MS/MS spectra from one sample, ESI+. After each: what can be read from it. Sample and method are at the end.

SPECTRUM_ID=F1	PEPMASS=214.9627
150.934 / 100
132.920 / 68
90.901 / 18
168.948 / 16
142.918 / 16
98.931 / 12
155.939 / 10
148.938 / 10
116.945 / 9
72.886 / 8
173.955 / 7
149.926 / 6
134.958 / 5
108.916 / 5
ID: Reads as inorganic or metal-containing ion. Observed at 104 s.

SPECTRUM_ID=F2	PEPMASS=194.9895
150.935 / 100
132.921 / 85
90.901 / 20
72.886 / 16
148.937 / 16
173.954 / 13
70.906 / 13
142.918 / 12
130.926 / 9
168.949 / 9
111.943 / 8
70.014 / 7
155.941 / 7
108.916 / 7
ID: Reads as inorganic or metal-containing ion. Observed at 110 s.

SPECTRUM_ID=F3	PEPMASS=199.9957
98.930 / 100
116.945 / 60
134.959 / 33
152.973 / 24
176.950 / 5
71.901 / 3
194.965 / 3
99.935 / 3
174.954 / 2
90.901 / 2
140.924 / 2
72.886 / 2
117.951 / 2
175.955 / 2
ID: Reads as inorganic or metal-containing ion. Observed at 110 s.

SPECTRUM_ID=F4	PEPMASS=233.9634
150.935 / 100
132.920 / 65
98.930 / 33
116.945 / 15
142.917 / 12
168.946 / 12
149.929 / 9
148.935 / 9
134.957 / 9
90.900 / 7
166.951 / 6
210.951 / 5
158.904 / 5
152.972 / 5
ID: Reads as inorganic or metal-containing ion. Observed at 124 s.

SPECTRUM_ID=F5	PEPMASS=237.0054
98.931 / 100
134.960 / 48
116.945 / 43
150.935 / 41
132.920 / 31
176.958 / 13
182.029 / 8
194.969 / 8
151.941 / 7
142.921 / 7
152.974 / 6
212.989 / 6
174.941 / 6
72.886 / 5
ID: Reads as inorganic or metal-containing ion. Observed at 130 s.

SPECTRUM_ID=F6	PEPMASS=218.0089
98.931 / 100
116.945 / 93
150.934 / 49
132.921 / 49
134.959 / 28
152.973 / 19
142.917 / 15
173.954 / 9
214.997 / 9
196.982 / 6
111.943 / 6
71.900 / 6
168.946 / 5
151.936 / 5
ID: Reads as inorganic or metal-containing ion. Observed at 133 s.

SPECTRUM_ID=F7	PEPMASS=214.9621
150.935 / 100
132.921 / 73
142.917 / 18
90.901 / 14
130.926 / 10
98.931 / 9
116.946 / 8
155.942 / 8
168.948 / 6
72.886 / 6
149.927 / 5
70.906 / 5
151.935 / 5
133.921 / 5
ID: Reads as inorganic or metal-containing ion. Observed at 143 s.

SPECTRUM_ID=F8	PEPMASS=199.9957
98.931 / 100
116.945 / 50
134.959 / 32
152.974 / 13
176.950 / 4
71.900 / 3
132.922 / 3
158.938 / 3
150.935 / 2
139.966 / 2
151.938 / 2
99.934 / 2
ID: Reads as inorganic or metal-containing ion. Observed at 143 s.

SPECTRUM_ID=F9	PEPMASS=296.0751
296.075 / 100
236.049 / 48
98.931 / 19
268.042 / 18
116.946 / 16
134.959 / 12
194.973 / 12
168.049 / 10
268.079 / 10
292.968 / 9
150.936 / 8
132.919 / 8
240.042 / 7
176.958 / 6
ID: Neutral losses: CO to 268.079, C2H4 to 268.042. Formula: undetermined. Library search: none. Observed at 148 s.

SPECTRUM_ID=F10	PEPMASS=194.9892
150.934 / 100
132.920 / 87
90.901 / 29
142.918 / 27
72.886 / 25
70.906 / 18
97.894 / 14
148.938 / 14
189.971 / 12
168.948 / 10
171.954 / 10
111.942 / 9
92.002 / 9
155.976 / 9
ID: Reads as inorganic or metal-containing ion. Observed at 156 s.

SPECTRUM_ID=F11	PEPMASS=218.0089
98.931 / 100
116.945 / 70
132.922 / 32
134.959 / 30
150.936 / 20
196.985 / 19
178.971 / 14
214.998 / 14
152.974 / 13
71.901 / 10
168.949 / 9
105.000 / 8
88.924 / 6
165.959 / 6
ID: Reads as inorganic or metal-containing ion. Observed at 182 s.

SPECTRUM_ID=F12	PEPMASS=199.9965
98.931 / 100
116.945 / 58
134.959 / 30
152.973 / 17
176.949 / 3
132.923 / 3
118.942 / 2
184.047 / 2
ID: Reads as inorganic or metal-containing ion. Observed at 201 s.

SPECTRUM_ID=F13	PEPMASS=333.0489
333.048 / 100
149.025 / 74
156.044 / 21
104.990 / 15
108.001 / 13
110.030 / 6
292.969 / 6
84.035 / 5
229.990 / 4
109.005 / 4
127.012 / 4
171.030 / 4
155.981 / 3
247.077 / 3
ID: Reads as inorganic or metal-containing ion. A better scan would help confirm this. Observed at 202 s.

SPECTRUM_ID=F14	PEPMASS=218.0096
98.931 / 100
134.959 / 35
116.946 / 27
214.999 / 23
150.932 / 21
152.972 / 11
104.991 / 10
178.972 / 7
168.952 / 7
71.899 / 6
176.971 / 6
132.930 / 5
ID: Reads as inorganic or metal-containing ion. Observed at 226 s.

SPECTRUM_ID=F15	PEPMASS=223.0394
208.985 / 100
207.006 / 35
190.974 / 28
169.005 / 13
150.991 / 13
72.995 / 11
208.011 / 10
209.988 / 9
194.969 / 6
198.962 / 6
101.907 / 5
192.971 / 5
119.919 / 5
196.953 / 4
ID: Reads as inorganic or metal-containing ion. Observed at 242 s.

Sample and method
Mass spectrometer: impact HD
Study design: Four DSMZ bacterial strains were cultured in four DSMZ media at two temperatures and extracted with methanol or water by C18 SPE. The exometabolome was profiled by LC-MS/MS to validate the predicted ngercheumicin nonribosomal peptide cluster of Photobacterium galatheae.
Run type: pooled QC
Study: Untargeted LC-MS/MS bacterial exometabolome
Keywords: Natural products
MassIVE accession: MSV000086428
